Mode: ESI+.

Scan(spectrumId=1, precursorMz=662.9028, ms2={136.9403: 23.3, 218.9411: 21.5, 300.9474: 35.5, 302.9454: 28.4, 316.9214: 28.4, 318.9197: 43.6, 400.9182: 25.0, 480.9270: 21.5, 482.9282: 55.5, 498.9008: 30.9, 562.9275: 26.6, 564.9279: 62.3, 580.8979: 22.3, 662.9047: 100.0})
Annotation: Reads as inorganic or metal-containing ion. Observed at 0.4 min.

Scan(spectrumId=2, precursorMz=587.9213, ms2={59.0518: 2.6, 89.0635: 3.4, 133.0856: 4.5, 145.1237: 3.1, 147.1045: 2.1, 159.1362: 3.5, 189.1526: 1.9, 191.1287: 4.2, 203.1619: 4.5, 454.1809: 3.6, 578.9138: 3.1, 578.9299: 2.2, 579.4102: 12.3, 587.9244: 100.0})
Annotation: Small ions: 145.1237 C8H17O2+. Observed at 0.7 min.

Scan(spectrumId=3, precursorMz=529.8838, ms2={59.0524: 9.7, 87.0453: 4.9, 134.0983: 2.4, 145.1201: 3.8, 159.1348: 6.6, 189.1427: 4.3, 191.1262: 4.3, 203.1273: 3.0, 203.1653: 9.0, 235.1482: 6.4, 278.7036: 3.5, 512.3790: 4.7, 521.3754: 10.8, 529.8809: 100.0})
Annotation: Small ions: 87.0453 C4H7O2+. Observed at 0.8 min.

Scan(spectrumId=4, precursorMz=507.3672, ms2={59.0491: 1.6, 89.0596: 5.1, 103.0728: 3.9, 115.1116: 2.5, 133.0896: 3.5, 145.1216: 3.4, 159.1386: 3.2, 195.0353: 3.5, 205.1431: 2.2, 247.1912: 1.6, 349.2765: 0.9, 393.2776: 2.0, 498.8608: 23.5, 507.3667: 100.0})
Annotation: Small ions: 89.0596 C4H9O2+, 59.0491 C3H7O+. Observed at 0.8 min.

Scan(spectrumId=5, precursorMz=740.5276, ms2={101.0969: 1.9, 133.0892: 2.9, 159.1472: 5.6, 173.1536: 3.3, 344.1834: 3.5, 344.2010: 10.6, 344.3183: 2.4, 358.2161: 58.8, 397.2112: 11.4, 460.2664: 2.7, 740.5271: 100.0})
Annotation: Formula candidates: C41H74NO10+, score 0.30. Observed at 1.2 min.

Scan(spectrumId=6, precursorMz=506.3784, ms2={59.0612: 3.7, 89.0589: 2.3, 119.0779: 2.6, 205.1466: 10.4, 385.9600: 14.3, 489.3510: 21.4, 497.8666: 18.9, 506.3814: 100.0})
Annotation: Losses from the precursor: NH3 to 489.3510. Small ions: 89.0589 C4H9O2+, 59.0612 C2H7N2+. Observed at 1.4 min.

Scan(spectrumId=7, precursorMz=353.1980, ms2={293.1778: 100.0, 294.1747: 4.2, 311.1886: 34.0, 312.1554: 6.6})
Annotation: Losses from the precursor: C2H2O to 311.1886, C2H4O2 to 293.1778. Formula candidates: C16H33O6S+, score 0.22. Observed at 1.7 min.

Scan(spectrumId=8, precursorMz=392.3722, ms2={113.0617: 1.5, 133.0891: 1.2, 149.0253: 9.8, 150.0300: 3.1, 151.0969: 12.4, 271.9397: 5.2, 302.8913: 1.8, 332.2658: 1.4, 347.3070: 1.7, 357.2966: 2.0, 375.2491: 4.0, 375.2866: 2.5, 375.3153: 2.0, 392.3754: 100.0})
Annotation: Not annotated. Observed at 2.8 min.

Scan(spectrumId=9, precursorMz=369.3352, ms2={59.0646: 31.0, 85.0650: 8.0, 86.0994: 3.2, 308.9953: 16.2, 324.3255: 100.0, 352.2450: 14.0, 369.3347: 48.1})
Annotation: Ion formula probably C23H45O3+. Another ion of the same compound would help confirm this. Observed at 4.1 min.

Scan(spectrumId=10, precursorMz=900.5562, ms2={623.5040: 100.0, 883.5077: 4.2, 883.5353: (12.8, "C47H80O13P+ (NH3 lost)"), 900.5622: (18.3, "C47H83NO13P+ precursor")})
Annotation: C47H83NO13P+; most likely C47H79O13P as [M+NH4]+. No structure assigned. Class: Glycerophospholipids. Observed at 5.2 min.

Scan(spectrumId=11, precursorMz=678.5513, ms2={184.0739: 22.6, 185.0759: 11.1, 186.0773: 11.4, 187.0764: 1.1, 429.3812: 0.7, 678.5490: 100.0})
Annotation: Formula candidates: C36H77N3O6P+, score 0.21. Observed at 5.3 min.

Scan(spectrumId=12, precursorMz=766.5620, ms2={184.0733: (38.6, "C5H15NO4P+"), 577.5164: (100.0, "C37H69O4+"), 625.5072: (17.7, "C37H69O7+"), 625.5343: (8.7, "C38H74O4P+"), 640.7360: 3.4, 731.5251: (5.4, "C40H76O9P+ (H2O + NH3 lost)"), 749.5441: 7.4, 756.5463: 20.1, 756.5793: 6.2, 757.5481: 31.2, 758.5229: 11.7, 758.5641: 18.0, 759.5558: 6.2, 764.1155: 3.7})
Annotation: Ion formula probably C40H81NO10P+. Observed at 5.9 min.

Scan(spectrumId=13, precursorMz=638.3400, ms2={223.0534: 3.7, 279.1142: 3.9, 335.1790: 5.4, 453.1189: 6.8, 509.1839: (23.2, "C25H35O7P2+"), 565.2498: (19.1, "C29H43O7P2+ (C4H11N lost)"), 621.3093: (100.0, "C33H51O7P2+ (NH3 lost)"), 638.3312: (11.3, "C33H54NO7P2+ precursor")})
Annotation: Ion formula probably C33H54NO7P2+. Observed at 6.2 min.
Ranked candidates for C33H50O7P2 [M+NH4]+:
- 39% CC(C)(C)c1ccc(OP2OCC3(CO2)COP(=O)(Oc2ccc(C(C)(C)C)cc2C(C)(C)C)OC3)c(C(C)(C)C)c1
- 61% not listed

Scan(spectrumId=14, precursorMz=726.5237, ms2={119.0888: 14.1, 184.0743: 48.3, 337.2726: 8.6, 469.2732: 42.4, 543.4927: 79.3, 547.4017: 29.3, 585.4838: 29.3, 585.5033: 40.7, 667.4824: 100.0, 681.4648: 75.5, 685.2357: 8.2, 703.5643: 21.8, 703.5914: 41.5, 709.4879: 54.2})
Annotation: Losses from the precursor: C2H7N to 681.4648, C2H8NO4P to 585.5033. Observed at 6.2 min.

Scan(spectrumId=15, precursorMz=764.5538, ms2={184.0734: (10.0, "C5H15NO4P+"), 579.5325: (21.9, "C37H71O4+"), 623.5023: 100.0})
Annotation: C44H79NO7P+; most likely C44H78NO7P as [M+H]+. No structure assigned. Class: Glycerophospholipids. A better scan would help confirm this. Observed at 6.3 min.

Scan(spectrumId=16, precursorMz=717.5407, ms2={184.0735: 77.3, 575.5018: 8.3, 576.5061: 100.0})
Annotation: Formula candidates: C40H78O8P+, score 0.27. Observed at 6.5 min.

Scan(spectrumId=17, precursorMz=608.5903, ms2={236.2372: (28.9, "C16H30N+"), 250.2523: (9.4, "C17H32N+"), 254.2508: 4.1, 264.2678: (6.3, "C18H34N+"), 572.5732: (10.1, "C39H74NO+ (2 H2O lost)"), 573.4707: 3.0, 590.5858: (100.0, "C39H76NO2+ (H2O lost)"), 608.5978: (27.8, "C39H78NO3+ precursor")})
Annotation: Tentatively the lipid Cer 39:1;O2 (C39H77NO3, [M+H]+). Observed at 8.4 min.

Scan(spectrumId=18, precursorMz=844.6710, ms2={116.9664: 0.6, 184.0733: (11.1, "C5H15NO4P+"), 185.0764: 0.7, 195.0352: 6.1, 668.6381: (0.8, "C45H82NO2+"), 778.6061: (0.9, "C46H85NO6P+ (C2H10O2 lost)"), 786.5948: (13.8, "C44H85NO8P+ (C4H10 lost)"), 792.6250: (0.6, "C47H87NO6P+ (CH8O2 lost)"), 835.6475: 1.5, 837.6736: 3.3, 838.6928: 0.8, 844.6740: (100.0, "C48H95NO8P+ precursor")})
Annotation: C48H95NO8P+; most likely C48H94NO8P as [M+H]+. No structure assigned. Class: Glycerophospholipids. Observed at 8.8 min.

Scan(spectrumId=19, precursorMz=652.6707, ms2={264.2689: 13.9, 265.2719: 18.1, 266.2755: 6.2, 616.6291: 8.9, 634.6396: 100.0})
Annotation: Formula candidates: C46H86N+, score 0.30. Observed at 9.0 min.

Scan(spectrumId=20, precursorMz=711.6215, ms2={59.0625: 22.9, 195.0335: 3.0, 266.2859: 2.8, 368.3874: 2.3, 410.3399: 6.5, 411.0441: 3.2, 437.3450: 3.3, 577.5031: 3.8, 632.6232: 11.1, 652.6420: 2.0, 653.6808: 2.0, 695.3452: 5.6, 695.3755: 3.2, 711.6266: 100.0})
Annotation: Ion formula probably C42H83N2O6+. Another ion of the same compound would help confirm this. Observed at 9.0 min.

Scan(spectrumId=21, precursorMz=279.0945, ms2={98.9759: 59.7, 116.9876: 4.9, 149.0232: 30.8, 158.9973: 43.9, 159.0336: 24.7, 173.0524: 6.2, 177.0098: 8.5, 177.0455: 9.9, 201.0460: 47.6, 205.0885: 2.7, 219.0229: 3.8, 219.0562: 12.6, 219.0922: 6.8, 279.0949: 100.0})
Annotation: Composition C18H16OP+; not identified further. Much of the strong signal is not assigned to this ion. Observed at 9.2 min.

Scan(spectrumId=22, precursorMz=822.6598, ms2={161.1323: (3.4, "C12H17+"), 339.2924: 1.4, 523.3787: (5.9, "C34H51O4+"), 525.3926: (10.9, "C34H53O4+"), 527.4058: (14.0, "C34H55O4+"), 599.5019: (40.8, "C39H67O4+"), 805.6174: 1.9, 805.6490: 1.6, 822.6597: (100.0, "C52H88NO6+ precursor")})
Annotation: C52H88NO6+; most likely C52H84O6 as [M+NH4]+. No structure assigned. Class: Glycerolipids. Observed at 9.2 min.

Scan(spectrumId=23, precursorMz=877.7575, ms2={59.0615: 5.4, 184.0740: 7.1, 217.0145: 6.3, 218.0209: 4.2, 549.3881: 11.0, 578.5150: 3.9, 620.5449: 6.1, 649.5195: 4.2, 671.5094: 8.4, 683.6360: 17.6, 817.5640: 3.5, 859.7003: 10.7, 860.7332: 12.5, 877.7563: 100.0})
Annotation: Losses from the precursor: NH3 to 860.7332. Small ions: 59.0615 C2H7N2+. Observed at 9.3 min.

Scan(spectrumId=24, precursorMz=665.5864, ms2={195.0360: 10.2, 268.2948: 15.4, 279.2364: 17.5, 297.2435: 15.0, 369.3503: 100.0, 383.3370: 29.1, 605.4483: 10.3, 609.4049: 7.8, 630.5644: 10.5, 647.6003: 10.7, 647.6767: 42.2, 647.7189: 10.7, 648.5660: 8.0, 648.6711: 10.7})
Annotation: Probably CE 18:2;O, C45H76O3, as [M+H]+. Observed at 9.7 min.

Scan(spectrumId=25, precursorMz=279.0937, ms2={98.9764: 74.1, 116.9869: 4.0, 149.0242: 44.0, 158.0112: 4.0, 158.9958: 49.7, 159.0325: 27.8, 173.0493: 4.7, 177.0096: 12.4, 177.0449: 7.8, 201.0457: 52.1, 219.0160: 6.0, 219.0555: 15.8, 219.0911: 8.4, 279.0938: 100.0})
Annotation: Composition C18H16OP+; not identified further. Much of the strong signal is not assigned to this ion. Observed at 9.8 min.

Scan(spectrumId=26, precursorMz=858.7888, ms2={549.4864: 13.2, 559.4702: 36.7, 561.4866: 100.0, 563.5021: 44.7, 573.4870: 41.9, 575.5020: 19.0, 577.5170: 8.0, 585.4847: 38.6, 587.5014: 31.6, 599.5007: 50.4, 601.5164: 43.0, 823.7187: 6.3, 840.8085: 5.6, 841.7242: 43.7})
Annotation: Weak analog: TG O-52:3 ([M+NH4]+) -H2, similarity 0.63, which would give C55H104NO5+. Observed at 10.2 min.

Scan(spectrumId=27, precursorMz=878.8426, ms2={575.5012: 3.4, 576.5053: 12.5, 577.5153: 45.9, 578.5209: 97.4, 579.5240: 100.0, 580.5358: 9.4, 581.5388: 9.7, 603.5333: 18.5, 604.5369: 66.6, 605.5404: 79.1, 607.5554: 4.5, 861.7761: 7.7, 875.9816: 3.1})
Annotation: Ion formula probably C56H112NO5+. Much of the strong signal is not assigned to this ion. Observed at 10.7 min.

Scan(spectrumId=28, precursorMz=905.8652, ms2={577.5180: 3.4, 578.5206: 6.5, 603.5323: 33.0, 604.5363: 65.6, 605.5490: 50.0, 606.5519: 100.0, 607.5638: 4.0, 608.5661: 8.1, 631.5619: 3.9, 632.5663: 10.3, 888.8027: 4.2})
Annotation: Ion formula probably C57H113N2O5+. Another ion of the same compound would help confirm this. Observed at 10.9 min.

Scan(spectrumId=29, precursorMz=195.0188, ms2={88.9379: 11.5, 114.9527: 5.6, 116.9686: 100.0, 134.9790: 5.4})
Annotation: Reads as inorganic or metal-containing ion. Observed at 15.1 min.

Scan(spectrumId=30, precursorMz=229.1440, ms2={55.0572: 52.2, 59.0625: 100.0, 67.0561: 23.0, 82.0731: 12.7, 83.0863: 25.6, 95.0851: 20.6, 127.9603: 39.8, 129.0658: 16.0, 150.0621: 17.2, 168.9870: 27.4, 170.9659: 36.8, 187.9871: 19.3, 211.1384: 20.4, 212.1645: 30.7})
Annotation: Losses from the precursor: C6H10O4 to 83.0863. Small ions: 83.0863 C6H11+. Observed at 15.2 min.

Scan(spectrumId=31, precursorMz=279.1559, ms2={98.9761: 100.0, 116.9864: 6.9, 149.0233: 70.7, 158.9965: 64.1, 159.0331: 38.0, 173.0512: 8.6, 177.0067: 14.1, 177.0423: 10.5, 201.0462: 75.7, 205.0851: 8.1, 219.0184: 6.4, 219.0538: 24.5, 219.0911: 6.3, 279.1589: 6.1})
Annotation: Likely calcium adduct ion: CaC10H27N2O4+. Observed at 16.1 min.

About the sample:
Organism: Homo sapiens
Time: baseline
Clinical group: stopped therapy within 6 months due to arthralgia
Material: serum
Method: positive mode
Treatment: before aromatase inhibitor therapy
Dataset: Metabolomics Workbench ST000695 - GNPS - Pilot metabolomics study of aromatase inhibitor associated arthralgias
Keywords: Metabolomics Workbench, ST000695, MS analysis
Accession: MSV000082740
